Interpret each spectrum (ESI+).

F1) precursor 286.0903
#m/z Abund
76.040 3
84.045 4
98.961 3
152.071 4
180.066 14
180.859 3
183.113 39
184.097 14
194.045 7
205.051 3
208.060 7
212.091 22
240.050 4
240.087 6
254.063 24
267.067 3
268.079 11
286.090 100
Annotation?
Tentative composition C10H17NNaO7+. Confidence 0.51. Retention 203 s.
Assigned peaks: 76.040: C2H6NO2+; 84.045: C4H6NO+; 152.071: C8H10NO2+; 180.066: C9H10NO3+; 184.097: C9H14NO3+; 194.045: C9H8NO4+; 208.060: C10H10NO4+; 212.091: C10H14NO4+; 254.063: C9H13NNaO6+; 268.079: C10H15NNaO6+; 286.090: C10H17NNaO7+ (precursor)

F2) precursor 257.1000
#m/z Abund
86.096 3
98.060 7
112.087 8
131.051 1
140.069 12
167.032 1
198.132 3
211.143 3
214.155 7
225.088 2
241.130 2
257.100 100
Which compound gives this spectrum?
Fragments with one fitting formula: 112.087 C5H10N3+, 86.096 C5H12N+. Commonly read as 86.096 (leucine or isoleucine immonium), though other structures fit. No confident formula. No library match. Retention 160 s.

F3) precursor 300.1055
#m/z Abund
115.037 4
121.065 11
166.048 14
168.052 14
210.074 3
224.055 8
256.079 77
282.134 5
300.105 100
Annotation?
Ion C11H19NNaO7+, likely [M+Na]+ of C11H19NO7; structure open. Confidence 0.74. Retention 119 s.
Assigned peaks: 115.037: C3H8NaO3+; 121.065: C8H9O+; 166.048: C6H9NNaO3+; 210.074: C8H13NNaO4+; 256.079: C9H15NNaO6+; 300.105: C11H19NNaO7+ (precursor)

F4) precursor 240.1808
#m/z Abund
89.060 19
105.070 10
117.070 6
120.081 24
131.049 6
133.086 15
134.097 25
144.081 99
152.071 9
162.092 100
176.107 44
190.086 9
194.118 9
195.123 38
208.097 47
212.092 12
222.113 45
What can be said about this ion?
Tentative composition C10H26NO5+. A better scan would help confirm this. Much of the strong signal is not assigned to this ion. Retention 200 s.

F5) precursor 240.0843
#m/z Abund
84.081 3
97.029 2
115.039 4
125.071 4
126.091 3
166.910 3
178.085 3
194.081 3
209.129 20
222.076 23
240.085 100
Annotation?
Tentative composition C9H15NNaO5+. Possibly formed in the source. Retention 93 s.

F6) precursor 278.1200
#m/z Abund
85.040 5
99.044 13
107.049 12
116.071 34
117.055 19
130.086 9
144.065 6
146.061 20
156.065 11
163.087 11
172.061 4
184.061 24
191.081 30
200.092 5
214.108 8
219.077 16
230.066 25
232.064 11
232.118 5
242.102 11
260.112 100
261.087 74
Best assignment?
Fragments with one fitting formula: 116.071 C5H10NO2+. No confident formula. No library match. Retention 128 s.

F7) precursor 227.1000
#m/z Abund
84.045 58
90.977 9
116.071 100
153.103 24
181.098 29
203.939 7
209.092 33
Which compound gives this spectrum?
Ion C10H15N2O4+, likely [M+H]+ of C10H14N2O4; structure open. Confidence 0.81. Retention 150 s.
Assigned peaks: 84.045: C4H6NO+; 116.071: C5H10NO2+; 153.103: C8H13N2O+; 181.098: C9H13N2O2+; 209.092: C10H13N2O3+

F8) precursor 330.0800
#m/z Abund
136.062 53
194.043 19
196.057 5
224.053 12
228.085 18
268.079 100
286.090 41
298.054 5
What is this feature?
Ion C11H17NNaO9+, likely [M+Na]+ of C11H17NO9; structure open. Confidence 0.90. Retention 76 s.
Assigned peaks: 194.043: C7H9NNaO4+; 196.057: C7H11NNaO4+; 224.053: C8H11NNaO5+; 228.085: C8H15NNaO5+; 268.079: C10H15NNaO6+; 286.090: C10H17NNaO7+; 298.054: C10H13NNaO8+

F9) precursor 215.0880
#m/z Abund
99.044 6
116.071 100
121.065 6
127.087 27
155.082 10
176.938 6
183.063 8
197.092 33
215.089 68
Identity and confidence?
No confident formula. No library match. Retention 115 s.

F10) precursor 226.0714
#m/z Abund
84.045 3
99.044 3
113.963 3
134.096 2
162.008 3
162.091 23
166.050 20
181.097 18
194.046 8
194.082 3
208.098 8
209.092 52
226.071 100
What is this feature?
Ion formula C10H12NO5+; adduct and structure open. A better scan would help confirm this. Retention 122 s.

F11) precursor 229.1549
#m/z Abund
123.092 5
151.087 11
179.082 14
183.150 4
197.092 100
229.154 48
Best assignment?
Tentative composition C11H21N2O3+. Retention 125 s.

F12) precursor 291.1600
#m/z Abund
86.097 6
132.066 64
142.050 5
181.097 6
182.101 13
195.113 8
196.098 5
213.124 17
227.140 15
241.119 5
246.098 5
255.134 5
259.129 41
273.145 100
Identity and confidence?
Fragments with one fitting formula: 86.097 C5H12N+. No confident formula. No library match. Retention 174 s.

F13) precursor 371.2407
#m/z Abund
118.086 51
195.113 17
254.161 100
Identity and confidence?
Fragments with one fitting formula: 118.086 C5H12NO2+. No confident formula. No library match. Retention 130 s.

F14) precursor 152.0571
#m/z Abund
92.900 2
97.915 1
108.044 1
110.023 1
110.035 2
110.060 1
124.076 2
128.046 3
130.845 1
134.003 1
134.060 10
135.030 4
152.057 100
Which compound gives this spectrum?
Ion formula C5H6N5O+; adduct and structure open. Retention 88 s.

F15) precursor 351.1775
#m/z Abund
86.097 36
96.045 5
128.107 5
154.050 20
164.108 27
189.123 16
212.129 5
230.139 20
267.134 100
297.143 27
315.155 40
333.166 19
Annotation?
Ion C14H27N2O8+, likely [M+H]+ of C14H26N2O8; structure open. A better scan would help confirm this. Confidence 0.76. Retention 82 s.
Assigned peaks: 86.097: C5H12N+; 96.045: C5H6NO+; 128.107: C7H14NO+; 154.050: C7H8NO3+; 164.108: C10H14NO+; 189.123: C8H17N2O3+; 212.129: C11H18NO3+; 230.139: C11H20NO4+; 267.134: C13H19N2O4+; 297.143: C14H21N2O5+; 315.155: C14H23N2O6+; 333.166: C14H25N2O7+

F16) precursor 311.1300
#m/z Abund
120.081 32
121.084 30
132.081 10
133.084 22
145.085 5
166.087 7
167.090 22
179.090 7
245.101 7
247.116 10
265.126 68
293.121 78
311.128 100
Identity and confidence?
Mass differences fit H2O to 293.121. Fragments with one fitting formula: 132.081 C9H10N+, 120.081 C8H10N+. Commonly read as 120.081 (phenylalanine immonium), though other structures fit. No confident formula. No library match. Retention 98 s.

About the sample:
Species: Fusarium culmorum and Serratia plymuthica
Mass spectrometer: Q-Exactive
Preparation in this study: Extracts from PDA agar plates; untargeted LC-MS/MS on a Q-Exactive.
This injection: treatment: co-culture interaction zone; medium: PDA agar
Title: Fusarium - Serratia Interaction
Repository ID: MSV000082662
